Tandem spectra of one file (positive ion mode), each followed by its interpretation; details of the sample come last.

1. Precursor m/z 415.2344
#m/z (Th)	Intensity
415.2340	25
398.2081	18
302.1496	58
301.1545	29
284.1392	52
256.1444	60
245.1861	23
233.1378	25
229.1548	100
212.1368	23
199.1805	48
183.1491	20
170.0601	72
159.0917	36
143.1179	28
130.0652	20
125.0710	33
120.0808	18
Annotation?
Neutral losses: NH3 to 398.2081. Assigned ions: 229.1548 C11H21N2O3+, 170.0601 C11H8NO+. Ion formula probably C22H31N4O4+. Observed at 201 s.
Possible structures for C22H30N4O4 [M+H]+ (probability): CCC(C)C(NC(=O)C1CCCN1C(=O)C(N)Cc1c[nH]c2ccccc12)C(=O)O, p=12%; CC(C)CC(NC(=O)C1CCCN1C(=O)C(N)Cc1c[nH]c2ccccc12)C(=O)O, p=9%; CC(C)C(NC(=O)C1CCN(C(=O)C(N)Cc2c[nH]c3ccccc23)CC1)C(=O)O, p=5%; COC(=O)C(NC(=O)C1CCCN1C(=O)C(N)Cc1c[nH]c2ccccc12)C(C)C (in silico), p=3%; none of these, p=71%

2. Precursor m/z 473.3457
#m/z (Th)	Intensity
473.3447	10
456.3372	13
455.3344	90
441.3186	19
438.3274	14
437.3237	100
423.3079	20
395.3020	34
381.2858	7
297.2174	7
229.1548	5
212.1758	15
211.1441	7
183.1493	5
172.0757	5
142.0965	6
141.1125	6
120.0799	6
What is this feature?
Neutral losses: H2O to 455.3344, CH4O to 441.3186, 2 H2O to 437.3237. No formula scored well. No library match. Observed at 201 s.

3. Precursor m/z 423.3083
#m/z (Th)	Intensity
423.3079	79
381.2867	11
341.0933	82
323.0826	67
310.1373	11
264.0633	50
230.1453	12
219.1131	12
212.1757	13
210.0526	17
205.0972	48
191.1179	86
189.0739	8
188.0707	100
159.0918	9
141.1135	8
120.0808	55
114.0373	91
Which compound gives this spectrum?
Composition C21H39N6O3+; not identified further. Another ion of the same compound would help confirm this. Observed at 202 s.

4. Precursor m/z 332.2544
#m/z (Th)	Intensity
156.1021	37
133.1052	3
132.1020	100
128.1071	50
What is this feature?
Fragments: 156.1021 C8H14NO2+, 132.1020 C6H14NO2+, 128.1071 C7H14NO+. Likely formula C16H30N2O4 ([M+NH4]+, ion C16H34N3O4+). Likely class: Carboxylic acids and derivatives. Observed at 212 s.

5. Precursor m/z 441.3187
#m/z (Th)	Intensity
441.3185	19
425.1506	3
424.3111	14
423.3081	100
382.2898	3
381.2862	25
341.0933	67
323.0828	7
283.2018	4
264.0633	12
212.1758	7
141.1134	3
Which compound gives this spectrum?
Neutral losses: H2O to 423.3081. Main product ions: 423.3081 C21H39N6O3+, 381.2862 C20H37N4O3+, 212.1758 C11H22N3O+. Likely Leupeptin Pr-LL, CCC(=O)NC(CC(C)C)C(=O)NC(CC(C)C)C(=O)NC(C=O)CCCNC(=N)N or a close isomer (C21H40N6O4, [M+H]+). Likely class: Carboxylic acids and derivatives. Observed at 214 s.
Possible structures for C21H40N6O4 [M+H]+ (probability): Leupeptin Pr-LL, CCC(=O)NC(CC(C)C)C(=O)NC(CC(C)C)C(=O)NC(C=O)CCCNC(=N)N, p=76%; CCCCC(NC(=O)CC)C(=O)NC(CCCC)C(=O)NC(C=O)CCCNC(=N)N, p=4%; none of these, p=20%

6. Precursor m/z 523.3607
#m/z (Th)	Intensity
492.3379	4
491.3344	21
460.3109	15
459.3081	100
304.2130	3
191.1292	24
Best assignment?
Neutral losses: CH4O to 491.3344. No formula scored well. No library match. Observed at 214 s.

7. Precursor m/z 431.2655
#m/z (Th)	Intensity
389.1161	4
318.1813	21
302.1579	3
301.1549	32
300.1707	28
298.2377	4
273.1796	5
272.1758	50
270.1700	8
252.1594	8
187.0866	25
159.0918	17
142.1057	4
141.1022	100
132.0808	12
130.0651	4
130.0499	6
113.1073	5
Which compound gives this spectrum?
Fragments: 318.1813 C17H24N3O3+, 301.1549 C17H21N2O3+, 300.1707 C17H22N3O2+, 272.1758 C16H22N3O+, 187.0866 C11H11N2O+, 141.1022 C7H13N2O+. [M+H]+ of C23H34N4O4; a weak lead is CCC(C)C(NC(=O)C(N)CC(C)C)C(=O)NC(Cc1c[nH]c2ccccc12)C(=O)O or something close to it. Observed at 215 s.

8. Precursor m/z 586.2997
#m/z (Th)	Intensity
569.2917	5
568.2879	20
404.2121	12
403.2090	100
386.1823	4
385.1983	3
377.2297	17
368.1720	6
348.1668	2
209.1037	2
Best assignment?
Neutral losses: H2O to 568.2879. Ranked ion formulas (unconfirmed): C30H45NNaO9+, score 0.17. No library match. Observed at 216 s.

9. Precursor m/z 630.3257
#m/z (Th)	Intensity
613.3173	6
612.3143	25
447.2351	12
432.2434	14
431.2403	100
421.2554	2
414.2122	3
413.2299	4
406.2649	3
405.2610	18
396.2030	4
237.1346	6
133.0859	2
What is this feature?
Neutral losses: H2O to 612.3143. Ranked ion formulas (unconfirmed): C32H49NNaO10+, score 0.55. Top candidate: [M+Na]+ of C32H49NO10. If C32H49NNaO10+: assigned ions: 612.3143 C32H47NNaO9+, 431.2403 C23H36NaO6+. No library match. Observed at 217 s.

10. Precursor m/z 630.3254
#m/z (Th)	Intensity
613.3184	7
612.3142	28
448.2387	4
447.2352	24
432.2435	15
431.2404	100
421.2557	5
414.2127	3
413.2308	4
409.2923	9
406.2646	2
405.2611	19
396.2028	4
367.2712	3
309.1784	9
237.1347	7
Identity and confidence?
Neutral losses: H2O to 612.3142. Ranked ion formulas (unconfirmed): C32H49NNaO10+, score 0.42. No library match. Observed at 222 s.

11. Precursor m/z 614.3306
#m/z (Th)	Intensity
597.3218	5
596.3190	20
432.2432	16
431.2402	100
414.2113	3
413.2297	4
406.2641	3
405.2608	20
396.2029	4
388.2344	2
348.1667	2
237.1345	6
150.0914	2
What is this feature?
Neutral losses: H2O to 596.3190. Ion formula probably C30H44N7O7+. Observed at 229 s.

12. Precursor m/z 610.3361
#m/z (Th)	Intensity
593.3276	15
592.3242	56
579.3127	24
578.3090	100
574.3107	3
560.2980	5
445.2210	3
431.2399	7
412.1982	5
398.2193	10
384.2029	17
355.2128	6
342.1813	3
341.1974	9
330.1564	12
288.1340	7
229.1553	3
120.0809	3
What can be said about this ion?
Neutral losses: H2O to 592.3242, CH4O to 578.3090. No formula scored well. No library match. Observed at 231 s.

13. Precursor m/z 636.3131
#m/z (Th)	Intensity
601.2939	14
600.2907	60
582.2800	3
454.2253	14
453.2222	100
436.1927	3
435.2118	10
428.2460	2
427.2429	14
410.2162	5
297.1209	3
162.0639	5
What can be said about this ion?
Neutral losses: 2 H2O to 600.2907. Ion formula probably C31H46N3O11+. Another ion of the same compound would help confirm this. Observed at 232 s.

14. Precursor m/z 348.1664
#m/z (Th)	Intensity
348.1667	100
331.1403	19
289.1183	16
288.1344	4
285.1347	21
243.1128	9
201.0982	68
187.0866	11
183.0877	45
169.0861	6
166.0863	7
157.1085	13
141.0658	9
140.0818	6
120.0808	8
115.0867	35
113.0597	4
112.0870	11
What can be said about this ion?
Neutral losses: NH3 to 331.1403. Main product ions: 285.1347 C15H17N4O2+, 201.0982 C7H13N4O3+, 183.0877 C7H11N4O2+, 115.0867 C5H11N2O+. Likely formula C16H21N5O4 ([M+H]+, ion C16H22N5O4+). Observed at 234 s.

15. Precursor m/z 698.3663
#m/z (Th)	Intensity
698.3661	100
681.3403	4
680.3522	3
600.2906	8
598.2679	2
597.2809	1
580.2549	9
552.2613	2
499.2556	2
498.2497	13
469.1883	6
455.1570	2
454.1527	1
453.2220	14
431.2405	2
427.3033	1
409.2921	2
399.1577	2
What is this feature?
Neutral losses: NH3 to 681.3403. Ranked ion formulas (unconfirmed): C37H52N3O10+, score 0.28; C32H57N3NaO10S+, score 0.13. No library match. Observed at 235 s.

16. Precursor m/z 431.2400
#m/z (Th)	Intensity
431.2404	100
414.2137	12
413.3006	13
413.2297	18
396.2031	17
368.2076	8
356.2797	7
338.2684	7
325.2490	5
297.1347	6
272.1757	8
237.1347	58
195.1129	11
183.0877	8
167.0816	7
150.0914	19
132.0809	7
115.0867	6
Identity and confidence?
Neutral losses: NH3 to 414.2137, H2O to 413.2297, H2O + NH3 to 396.2031. Peaks explained: 237.1347 C11H17N4O2+, 150.0914 C9H12NO+. Ion formula probably C21H31N6O4+. Observed at 239 s.

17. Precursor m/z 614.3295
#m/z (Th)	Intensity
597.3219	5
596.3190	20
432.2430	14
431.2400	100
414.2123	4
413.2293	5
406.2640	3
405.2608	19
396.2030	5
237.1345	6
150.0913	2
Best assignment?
Neutral losses: H2O to 596.3190. Main product ions: 596.3190 C30H42N7O6+, 431.2400 C21H31N6O4+. Ion formula probably C30H44N7O7+. Observed at 240 s.

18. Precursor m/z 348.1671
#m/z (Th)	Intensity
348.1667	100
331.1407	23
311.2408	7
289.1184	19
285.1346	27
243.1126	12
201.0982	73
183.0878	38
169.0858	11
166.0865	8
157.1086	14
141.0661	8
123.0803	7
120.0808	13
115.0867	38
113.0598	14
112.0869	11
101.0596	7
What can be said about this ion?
Neutral losses: NH3 to 331.1407. Fragment formulas: 201.0982 C7H13N4O3+, 183.0878 C7H11N4O2+, 115.0867 C5H11N2O+. Likely formula C16H21N5O4 ([M+H]+, ion C16H22N5O4+). Observed at 244 s.

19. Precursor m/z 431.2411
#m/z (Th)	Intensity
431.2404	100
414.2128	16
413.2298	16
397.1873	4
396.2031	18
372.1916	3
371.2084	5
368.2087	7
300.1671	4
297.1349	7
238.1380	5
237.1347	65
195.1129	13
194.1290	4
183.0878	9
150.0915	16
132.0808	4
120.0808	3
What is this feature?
Neutral losses: H2O to 413.2298, H2O + NH3 to 396.2031. Peaks explained: 414.2128 C21H28N5O4+, 413.2298 C21H29N6O3+, 396.2031 C21H26N5O3+, 237.1347 C11H17N4O2+. Ion formula probably C21H31N6O4+. Observed at 245 s.

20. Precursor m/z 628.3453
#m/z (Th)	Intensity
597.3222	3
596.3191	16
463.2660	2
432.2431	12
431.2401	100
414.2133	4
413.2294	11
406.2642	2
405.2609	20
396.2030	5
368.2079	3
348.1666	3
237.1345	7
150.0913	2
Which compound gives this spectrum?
Neutral losses: CH4O to 596.3191. Ion formula probably C31H46N7O7+. Likely class: Carboxylic acids and derivatives. A better scan would help confirm this. Observed at 245 s.

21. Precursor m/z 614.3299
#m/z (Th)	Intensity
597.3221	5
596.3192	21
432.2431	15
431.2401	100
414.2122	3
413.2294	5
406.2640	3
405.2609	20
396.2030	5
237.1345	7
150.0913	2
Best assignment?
Neutral losses: H2O to 596.3192. Main product ions: 596.3192 C30H42N7O6+, 431.2401 C21H31N6O4+. Ion formula probably C30H44N7O7+. Observed at 246 s.

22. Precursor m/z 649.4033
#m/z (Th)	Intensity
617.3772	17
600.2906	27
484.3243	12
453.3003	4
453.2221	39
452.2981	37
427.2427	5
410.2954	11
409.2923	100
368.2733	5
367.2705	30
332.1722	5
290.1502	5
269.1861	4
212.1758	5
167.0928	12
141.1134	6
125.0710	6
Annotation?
Neutral losses: CH4O to 617.3772. Small ions: 141.1134 C6H13N4+, 125.0710 C6H9N2O+. No formula scored well. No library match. Observed at 247 s.

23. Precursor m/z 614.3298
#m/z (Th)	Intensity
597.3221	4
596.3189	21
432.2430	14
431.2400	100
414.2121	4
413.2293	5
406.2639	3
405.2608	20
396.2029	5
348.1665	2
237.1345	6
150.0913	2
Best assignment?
Neutral losses: H2O to 596.3189. Assigned ions: 596.3189 C30H42N7O6+, 431.2400 C21H31N6O4+. Ion formula probably C30H44N7O7+. Observed at 251 s.

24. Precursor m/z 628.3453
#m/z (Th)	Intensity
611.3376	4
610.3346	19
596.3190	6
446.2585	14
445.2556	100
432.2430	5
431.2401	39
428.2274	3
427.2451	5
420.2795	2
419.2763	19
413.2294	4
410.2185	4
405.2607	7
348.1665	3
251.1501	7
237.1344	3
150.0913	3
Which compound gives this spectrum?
Neutral losses: H2O to 610.3346. Peaks explained: 610.3346 C31H44N7O6+, 596.3190 C30H42N7O6+, 445.2556 C22H33N6O4+, 431.2401 C21H31N6O4+. Ion formula probably C31H46N7O7+. Likely class: Carboxylic acids and derivatives. Observed at 251 s.

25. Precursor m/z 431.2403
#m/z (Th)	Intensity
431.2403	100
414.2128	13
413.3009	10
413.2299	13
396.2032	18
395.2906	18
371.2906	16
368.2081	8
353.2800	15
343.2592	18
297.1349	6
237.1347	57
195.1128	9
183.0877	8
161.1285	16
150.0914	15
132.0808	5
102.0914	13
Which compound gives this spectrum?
Neutral losses: NH3 to 414.2128, H2O to 413.2299, H2O + NH3 to 396.2032. Assigned ions: 396.2032 C21H26N5O3+, 343.2592 C19H31N6+, 237.1347 C11H17N4O2+. Ion formula probably C21H31N6O4+. Observed at 255 s.

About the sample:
Source: Streptomyces sp.
Instrument: Q Exactive
Time: 14 days
Method: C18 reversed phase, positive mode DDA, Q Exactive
Medium: ISP-2 agar
Material: culture extract
Extract: methanol
Project: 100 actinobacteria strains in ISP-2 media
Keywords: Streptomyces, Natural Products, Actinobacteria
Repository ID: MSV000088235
